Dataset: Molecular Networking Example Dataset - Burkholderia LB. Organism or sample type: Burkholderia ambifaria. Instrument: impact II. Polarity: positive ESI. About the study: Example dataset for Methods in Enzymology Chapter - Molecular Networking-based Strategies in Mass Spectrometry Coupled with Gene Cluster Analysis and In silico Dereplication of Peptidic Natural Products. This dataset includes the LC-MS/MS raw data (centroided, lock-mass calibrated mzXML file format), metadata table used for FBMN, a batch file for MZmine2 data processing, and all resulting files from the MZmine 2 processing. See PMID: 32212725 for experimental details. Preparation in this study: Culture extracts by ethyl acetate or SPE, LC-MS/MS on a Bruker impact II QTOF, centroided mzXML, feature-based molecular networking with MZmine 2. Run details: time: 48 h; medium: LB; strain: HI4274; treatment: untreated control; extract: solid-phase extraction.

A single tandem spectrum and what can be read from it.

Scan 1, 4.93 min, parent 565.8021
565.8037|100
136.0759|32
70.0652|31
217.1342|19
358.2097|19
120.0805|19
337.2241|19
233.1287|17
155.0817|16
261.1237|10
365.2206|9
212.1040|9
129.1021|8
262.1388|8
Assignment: Small ions: 155.0817 C7H11N2O2+, 136.0759 C8H10NO+, 120.0805 C8H10N+, 70.0652 C4H8N+.
